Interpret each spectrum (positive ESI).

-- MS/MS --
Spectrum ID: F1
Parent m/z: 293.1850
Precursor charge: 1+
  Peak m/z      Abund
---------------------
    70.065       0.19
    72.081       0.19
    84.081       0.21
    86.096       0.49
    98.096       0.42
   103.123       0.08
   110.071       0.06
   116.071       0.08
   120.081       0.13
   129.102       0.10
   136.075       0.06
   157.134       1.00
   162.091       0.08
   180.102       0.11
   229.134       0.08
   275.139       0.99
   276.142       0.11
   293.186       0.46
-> Low-mass fragments fit 120.081 C8H10N+, 116.071 C5H10NO2+, 103.123 C5H15N2+, 98.096 C6H12N+, 86.096 C5H12N+, 84.081 C5H10N+, 72.081 C4H10N+, 70.065 C4H8N+. Commonly read as 86.096 (leucine or isoleucine immonium), 84.081 (lysine or pipecolate immonium), 70.065 (proline immonium), though other structures fit. RT = 1.6 min

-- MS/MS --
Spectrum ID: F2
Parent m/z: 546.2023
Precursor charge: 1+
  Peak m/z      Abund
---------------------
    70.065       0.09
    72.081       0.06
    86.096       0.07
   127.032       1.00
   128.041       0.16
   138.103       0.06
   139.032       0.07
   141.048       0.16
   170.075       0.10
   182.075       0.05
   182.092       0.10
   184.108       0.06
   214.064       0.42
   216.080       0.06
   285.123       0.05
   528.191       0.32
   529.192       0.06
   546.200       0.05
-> Mass differences fit H2O to 528.191. Low-mass fragments fit 86.096 C5H12N+, 72.081 C4H10N+, 70.065 C4H8N+. RT = 1.6 min

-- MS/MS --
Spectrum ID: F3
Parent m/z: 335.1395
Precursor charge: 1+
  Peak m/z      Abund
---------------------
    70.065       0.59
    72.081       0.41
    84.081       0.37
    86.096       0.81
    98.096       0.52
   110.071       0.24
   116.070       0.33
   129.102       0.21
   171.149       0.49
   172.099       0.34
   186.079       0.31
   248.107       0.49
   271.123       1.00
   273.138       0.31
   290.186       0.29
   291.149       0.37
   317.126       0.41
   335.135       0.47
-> Formula candidates: C20H19N2O3+ (87% of fragment height); C12H23N4O5S+ (96% of fragment height). Top candidate: [M+H]+ of C20H18N2O3. If C20H19N2O3+: peaks explained: 291.149 C19H19N2O+, 273.138 C19H17N2+, 271.123 C19H15N2+, 248.107 C17H14NO+, 116.070 C5H10NO2+, 98.096 C6H12N+, 84.081 C5H10N+, 72.081 C4H10N+, 70.065 C4H8N+. Mass differences fit CO2 to 291.149, CH2O2 + H2O to 271.123. RT = 1.7 min

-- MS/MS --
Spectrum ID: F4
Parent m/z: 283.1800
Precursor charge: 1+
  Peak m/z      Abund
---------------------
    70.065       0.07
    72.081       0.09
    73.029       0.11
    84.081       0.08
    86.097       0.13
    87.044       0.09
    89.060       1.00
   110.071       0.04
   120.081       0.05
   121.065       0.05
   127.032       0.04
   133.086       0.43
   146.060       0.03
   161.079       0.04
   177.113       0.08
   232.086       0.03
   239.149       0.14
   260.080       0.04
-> Low-mass fragments fit 89.060 C4H9O2+, 86.097 C5H12N+, 84.081 C5H10N+, 73.029 C3H5O2+, 72.081 C4H10N+, 70.065 C4H8N+. Commonly read as 89.060 (polyethylene glycol unit), though other structures fit. RT = 1.7 min

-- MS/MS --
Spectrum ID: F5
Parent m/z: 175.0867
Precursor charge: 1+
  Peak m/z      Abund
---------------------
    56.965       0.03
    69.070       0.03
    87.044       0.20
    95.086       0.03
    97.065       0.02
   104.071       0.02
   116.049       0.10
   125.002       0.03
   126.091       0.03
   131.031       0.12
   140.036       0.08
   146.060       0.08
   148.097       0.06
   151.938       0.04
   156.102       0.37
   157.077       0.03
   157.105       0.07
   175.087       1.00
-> Composition C10H11N2O+; not identified further. A better scan would help confirm this. RT = 1.7 min

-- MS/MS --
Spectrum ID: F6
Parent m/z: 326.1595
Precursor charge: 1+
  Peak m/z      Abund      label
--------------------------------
    55.055       0.10    C4H7+
    70.065       0.16   C4H8N+
    72.081       0.10  C4H10N+
    84.081       0.14  C5H10N+
    86.097       0.19  C5H12N+
    87.044       0.14  C4H7O2+
    88.039       0.08 C3H6NO2+
    89.060       0.27  C4H9O2+
   101.060       0.13  C5H9O2+
   110.071       0.09
   116.070       0.09 C5H10NO2+
   133.086       0.14 C6H13O3+
   166.087       0.11 C9H12NO2+
   180.101       0.15 C10H14NO2+
   208.097       0.54 C11H14NO3+
   226.107       0.18 C11H16NO4+
   280.154       0.15 C15H22NO4+ loss of CH2O2
   326.159       1.00 C16H24NO6+ precursor
-> Tentative composition C16H24NO6+. Confidence 0.64. RT = 1.7 min

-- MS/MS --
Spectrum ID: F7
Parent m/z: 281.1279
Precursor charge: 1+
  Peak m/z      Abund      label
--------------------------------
    70.065       0.04   C4H8N+
    72.081       0.04  C4H10N+
    73.028       0.04  C3H5O2+
    84.081       0.07  C5H10N+
    86.097       0.13
    87.044       0.07  C4H7O2+
   107.049       0.05   C7H7O+
   120.080       0.03  C8H10N+
   122.060       0.17  C7H8NO+
   129.102       0.03
   130.065       0.11   C9H8N+
   132.081       0.07  C9H10N+
   146.060       0.05  C9H8NO+
   160.076       0.55 C10H10NO+
   161.078       0.03
   187.087       0.04 C11H11N2O+ loss of C6H6O
   196.145       0.05
   281.127       1.00 C17H17N2O2+ precursor
-> Ion C17H17N2O2+, likely [M+H]+ of C17H16N2O2; structure open. Confidence 0.80. RT = 1.7 min

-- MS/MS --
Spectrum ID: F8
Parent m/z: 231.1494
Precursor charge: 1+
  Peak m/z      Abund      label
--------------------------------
    56.050       0.03
    72.081       0.07  C4H10N+
    84.081       1.00  C5H10N+
    85.084       0.03
    86.096       0.06  C5H12N+
   100.076       0.08 C5H10NO+
   102.055       0.03
   146.060       0.02
   146.081       0.02
   159.081       0.02
   171.092       0.02
   186.092       0.10 C12H12NO+ loss of C2H7N
   186.112       0.04
   231.148       0.06 C14H19N2O+ precursor
-> Tentative composition C14H19N2O+. Confidence 0.73. RT = 1.7 min

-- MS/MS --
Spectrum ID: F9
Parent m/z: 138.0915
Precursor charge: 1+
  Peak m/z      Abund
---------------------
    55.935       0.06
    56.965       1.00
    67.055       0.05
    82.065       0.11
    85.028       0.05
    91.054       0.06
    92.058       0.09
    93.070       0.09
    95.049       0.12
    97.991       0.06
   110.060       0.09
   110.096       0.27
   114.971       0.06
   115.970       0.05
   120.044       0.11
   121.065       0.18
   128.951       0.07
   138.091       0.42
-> Composition C8H12NO+; not identified further. Some main peaks are unassigned, so the spectrum may be mixed. RT = 1.7 min

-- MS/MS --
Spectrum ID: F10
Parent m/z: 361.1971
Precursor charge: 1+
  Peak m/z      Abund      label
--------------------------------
    70.065       0.22   C4H8N+
    72.081       0.58  C4H10N+
    84.081       0.15  C5H10N+
    86.060       0.10  C4H8NO+
    86.097       0.38  C5H12N+
   102.055       0.11 C4H8NO2+
   116.071       0.19 C5H10NO2+
   140.107       1.00 C8H14NO+
   170.117       0.10 C9H16NO2+
   186.112       0.14 C9H16NO3+
   200.127       0.10 C10H18NO3+
   201.123       0.19 C9H17N2O3+
   204.123       0.09 C9H18NO4+
   214.107       0.11 C10H16NO4+
   225.160       0.12 C12H21N2O2+
   229.118       0.12 C10H17N2O4+
   232.118       0.21 C10H18NO5+
   361.196       0.10 C16H29N2O7+ precursor
-> Tentative composition C16H29N2O7+. Confidence 0.76. RT = 1.7 min

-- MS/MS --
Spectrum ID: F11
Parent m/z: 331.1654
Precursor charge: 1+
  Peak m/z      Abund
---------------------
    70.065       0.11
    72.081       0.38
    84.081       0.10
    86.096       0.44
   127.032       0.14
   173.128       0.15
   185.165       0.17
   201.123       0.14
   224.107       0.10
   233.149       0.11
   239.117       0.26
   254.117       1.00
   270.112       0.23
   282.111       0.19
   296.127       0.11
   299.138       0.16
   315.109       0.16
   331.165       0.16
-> Formula candidates: C18H23N2O4+ (88% of fragment height). Top candidate: [M+H]+ of C18H22N2O4. If C18H23N2O4+: fragment formulas: 299.138 C17H19N2O3+, 296.127 C18H18NO3+, 282.111 C17H16NO3+, 270.112 C16H16NO3+, 254.117 C16H16NO2+, 239.117 C15H15N2O+, 224.107 C15H14NO+, 201.123 C9H17N2O3+, 173.128 C8H17N2O2+, 86.096 C5H12N+, 84.081 C5H10N+, 72.081 C4H10N+, 70.065 C4H8N+. RT = 1.8 min

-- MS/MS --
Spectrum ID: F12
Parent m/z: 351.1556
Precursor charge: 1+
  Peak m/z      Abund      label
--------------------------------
    70.065       0.12   C4H8N+
    72.081       0.20  C4H10N+
    84.081       0.11  C5H10N+
    86.096       0.25  C5H12N+
   110.060       0.06  C6H8NO+
   116.071       0.06 C5H10NO2+
   120.081       0.08  C8H10N+
   124.076       0.09 C7H10NO+
   127.032       0.13
   128.040       0.08
   129.102       0.09 C6H13N2O+
   136.076       0.08 C8H10NO+
   152.071       0.08 C8H10NO2+
   164.071       0.05 C9H10NO2+
   168.066       0.15 C8H10NO3+
   170.081       0.98 C8H12NO3+
   182.081       1.00 C9H12NO3+
   184.097       0.04 C9H14NO3+
-> Ion C17H23N2O6+, likely [M+H]+ of C17H22N2O6; structure open. A better scan would help confirm this. Confidence 0.77. RT = 1.8 min

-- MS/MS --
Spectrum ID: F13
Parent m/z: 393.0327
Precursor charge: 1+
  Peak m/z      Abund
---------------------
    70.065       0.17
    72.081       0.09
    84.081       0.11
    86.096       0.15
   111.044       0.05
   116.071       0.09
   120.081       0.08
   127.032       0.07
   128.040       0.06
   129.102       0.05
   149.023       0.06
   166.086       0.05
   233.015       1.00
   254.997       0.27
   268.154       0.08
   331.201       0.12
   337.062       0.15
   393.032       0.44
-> Low-mass fragments fit 120.081 C8H10N+, 116.071 C5H10NO2+, 86.096 C5H12N+, 84.081 C5H10N+, 72.081 C4H10N+, 70.065 C4H8N+. Commonly read as 70.065 (proline immonium), though other structures fit. RT = 1.8 min

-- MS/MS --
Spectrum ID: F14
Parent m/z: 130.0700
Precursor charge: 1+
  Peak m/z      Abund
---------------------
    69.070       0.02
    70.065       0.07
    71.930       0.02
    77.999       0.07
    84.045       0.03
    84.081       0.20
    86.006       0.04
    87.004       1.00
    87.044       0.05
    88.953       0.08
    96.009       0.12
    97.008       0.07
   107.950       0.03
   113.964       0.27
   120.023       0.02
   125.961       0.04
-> Low-mass fragments fit 84.081 C5H10N+, 70.065 C4H8N+. Commonly read as 84.081 (lysine or pipecolate immonium), though other structures fit. RT = 1.8 min

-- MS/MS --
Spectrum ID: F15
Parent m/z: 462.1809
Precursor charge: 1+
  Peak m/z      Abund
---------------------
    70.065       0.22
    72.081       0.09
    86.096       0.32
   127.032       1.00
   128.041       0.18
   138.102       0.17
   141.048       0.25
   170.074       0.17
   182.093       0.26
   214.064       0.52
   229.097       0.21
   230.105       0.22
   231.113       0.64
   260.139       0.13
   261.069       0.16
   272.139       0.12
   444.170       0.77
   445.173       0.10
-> Mass differences fit H2O to 444.170. Low-mass fragments fit 86.096 C5H12N+, 72.081 C4H10N+, 70.065 C4H8N+. Commonly read as 86.096 (leucine or isoleucine immonium), 70.065 (proline immonium), though other structures fit. RT = 1.8 min

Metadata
Source given for the study: environmental samples
MS platform: Q Exactive
Preparation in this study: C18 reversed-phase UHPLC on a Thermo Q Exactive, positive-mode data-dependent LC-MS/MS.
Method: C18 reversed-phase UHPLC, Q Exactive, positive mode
Study: EMP 500 Metabolomics
